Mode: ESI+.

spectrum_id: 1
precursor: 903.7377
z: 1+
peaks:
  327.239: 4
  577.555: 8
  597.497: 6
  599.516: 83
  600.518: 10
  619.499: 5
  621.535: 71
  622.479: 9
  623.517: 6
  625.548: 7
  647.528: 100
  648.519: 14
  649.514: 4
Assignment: The ion is C57H100NaO6+. A better scan would help confirm this. Observed at 1652 s.

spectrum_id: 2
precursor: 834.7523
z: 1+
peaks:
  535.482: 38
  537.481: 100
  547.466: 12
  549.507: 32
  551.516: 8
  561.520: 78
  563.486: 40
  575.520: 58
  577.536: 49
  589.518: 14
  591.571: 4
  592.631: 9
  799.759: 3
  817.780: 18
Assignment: The ion is C52H100NO6+. A better scan would help confirm this. Observed at 1650 s.

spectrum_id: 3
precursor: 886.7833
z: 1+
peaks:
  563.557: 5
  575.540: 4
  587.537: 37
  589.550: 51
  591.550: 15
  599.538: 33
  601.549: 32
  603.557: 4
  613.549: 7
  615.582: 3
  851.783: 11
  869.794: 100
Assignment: Best ion formula, uncertain: C56H104NO6+. A better scan would help confirm this. Observed at 1651 s.

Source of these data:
Sample origin: Homo sapiens
Acquired on: LTQ Velos ETD
Study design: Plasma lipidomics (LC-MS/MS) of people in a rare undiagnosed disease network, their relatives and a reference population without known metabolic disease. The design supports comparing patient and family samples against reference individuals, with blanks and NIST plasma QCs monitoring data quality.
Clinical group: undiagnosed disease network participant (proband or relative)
Method: LC-MS/MS lipidomics positive mode
Material: blood plasma
Study: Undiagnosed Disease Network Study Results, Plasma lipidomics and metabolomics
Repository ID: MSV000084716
